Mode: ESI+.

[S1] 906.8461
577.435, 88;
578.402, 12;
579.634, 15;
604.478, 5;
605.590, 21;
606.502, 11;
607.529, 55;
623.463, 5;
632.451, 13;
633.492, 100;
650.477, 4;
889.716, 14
Tentative composition C57H112NO6+. This scan alone may not settle the call. Some main peaks are unassigned, so the spectrum may be mixed. Elutes at 28.6 min.

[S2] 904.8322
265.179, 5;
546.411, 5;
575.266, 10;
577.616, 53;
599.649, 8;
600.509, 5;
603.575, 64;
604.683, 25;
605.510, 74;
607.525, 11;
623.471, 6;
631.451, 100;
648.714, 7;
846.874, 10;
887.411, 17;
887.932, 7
Tentative composition C57H110NO6+. This scan alone may not settle the call. (p = 0.73). Elutes at 28.4 min.
Annotated peaks: 265.179: C16H25O3+ | 599.649: C43H83+ | 603.575: C40H75O3+ | 605.510: C38H69O5+ | 607.525: C38H71O5+

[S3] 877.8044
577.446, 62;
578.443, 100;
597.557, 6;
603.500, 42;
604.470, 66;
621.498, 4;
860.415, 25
Tentative composition C55H106NO6+. What was isolated is the M+1 isotope of that ion. Elutes at 30.1 min.

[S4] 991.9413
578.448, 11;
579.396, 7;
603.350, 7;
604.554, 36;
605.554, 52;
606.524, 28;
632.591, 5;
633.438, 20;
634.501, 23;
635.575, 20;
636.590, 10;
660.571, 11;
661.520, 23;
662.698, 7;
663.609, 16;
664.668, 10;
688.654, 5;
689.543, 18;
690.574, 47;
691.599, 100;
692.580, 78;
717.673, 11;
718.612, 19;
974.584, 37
Tentative composition C63H124NO6+. What was isolated is the M+1 isotope of that ion. Elutes at 28.6 min.

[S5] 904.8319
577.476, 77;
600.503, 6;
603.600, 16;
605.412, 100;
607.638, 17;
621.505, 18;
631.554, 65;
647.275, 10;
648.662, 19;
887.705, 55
Tentative composition C57H110NO6+. This scan alone may not settle the call. (p = 0.90). Elutes at 29.5 min.
Annotated peaks: 607.638: C41H83O2+ | 621.505: C38H69O6+ | 648.662: C43H86NO2+

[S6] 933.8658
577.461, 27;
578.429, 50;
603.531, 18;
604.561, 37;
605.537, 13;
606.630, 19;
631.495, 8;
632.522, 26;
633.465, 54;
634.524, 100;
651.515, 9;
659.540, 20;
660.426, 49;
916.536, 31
Tentative composition C59H114NO6+. What was isolated is the M+1 isotope of that ion. Elutes at 28.4 min.

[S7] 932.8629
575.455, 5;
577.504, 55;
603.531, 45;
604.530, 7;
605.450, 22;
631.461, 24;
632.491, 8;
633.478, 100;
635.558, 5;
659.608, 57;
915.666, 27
The ion is C59H114NO6+. Some main peaks are unassigned, so the spectrum may be mixed. Elutes at 28.7 min.

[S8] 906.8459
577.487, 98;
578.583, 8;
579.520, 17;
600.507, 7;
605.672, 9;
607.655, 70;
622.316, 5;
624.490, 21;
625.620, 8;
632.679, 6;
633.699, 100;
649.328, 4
Tentative composition C57H112NO6+. This scan alone may not settle the call. Elutes at 29.7 min.

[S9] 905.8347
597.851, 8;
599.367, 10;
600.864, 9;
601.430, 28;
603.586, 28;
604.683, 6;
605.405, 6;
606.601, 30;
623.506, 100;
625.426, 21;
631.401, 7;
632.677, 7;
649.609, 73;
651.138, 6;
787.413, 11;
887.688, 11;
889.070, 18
Tentative composition C57H110NO6+. What was isolated is the M+1 isotope of that ion. (p = 0.67). Elutes at 30.2 min.

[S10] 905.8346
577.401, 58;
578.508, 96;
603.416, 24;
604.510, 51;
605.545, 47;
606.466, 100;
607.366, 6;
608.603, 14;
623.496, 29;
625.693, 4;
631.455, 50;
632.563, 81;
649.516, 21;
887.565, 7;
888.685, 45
Tentative composition C57H110NO6+. What was isolated is the M+1 isotope of that ion. Elutes at 29.1 min.

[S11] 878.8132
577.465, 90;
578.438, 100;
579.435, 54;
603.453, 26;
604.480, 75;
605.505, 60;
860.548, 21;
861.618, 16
Tentative composition C55H108NO6+. This scan alone may not settle the call. Some main peaks are unassigned, so the spectrum may be mixed. Elutes at 28.7 min.

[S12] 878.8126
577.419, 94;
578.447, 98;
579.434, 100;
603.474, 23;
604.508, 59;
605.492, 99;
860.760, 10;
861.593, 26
Tentative composition C55H108NO6+. This scan alone may not settle the call. Some main peaks are unassigned, so the spectrum may be mixed. Elutes at 29.9 min.

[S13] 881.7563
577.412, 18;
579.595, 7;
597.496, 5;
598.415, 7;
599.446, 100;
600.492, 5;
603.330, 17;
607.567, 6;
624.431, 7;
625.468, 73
The ion is C55H102NaO6+. This ion alone may not settle the call. Some main peaks are unassigned, so the spectrum may be mixed. Elutes at 29.7 min.

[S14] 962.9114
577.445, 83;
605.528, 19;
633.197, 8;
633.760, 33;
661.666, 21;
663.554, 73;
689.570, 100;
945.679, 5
Tentative composition C61H120NO6+. Some main peaks are unassigned, so the spectrum may be mixed. Elutes at 29.0 min.

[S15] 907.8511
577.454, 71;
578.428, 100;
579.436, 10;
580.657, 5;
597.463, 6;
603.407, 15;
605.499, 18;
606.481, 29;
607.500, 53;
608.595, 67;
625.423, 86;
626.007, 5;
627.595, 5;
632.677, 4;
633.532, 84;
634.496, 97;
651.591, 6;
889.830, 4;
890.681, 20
Tentative composition C57H112NO6+. What was isolated is the M+1 isotope of that ion. Elutes at 28.9 min.

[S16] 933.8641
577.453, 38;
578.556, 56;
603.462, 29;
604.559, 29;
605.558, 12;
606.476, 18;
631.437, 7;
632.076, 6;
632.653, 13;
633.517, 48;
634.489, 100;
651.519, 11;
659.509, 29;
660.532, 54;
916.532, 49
Tentative composition C59H114NO6+. What was isolated is the M+1 isotope of that ion. Elutes at 28.5 min.

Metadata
Sample origin: Mus musculus
Instrument: LTQ-FT Thermo Scientific
Preparation in this study: Lipid droplets isolated from mouse liver, lipids extracted, diluted 1:50 for TG and 1:3 for phospholipids; reverse-phase C18 UHPLC (Hypersil GOLD) with positive ESI on LTQ-FT Ultra.
Genotype: wild type
Material: hepatocyte lipid droplets
Treatment: fed high-fat diet
Method: phospholipid positive mode LC-MS, FT-ICR
Title: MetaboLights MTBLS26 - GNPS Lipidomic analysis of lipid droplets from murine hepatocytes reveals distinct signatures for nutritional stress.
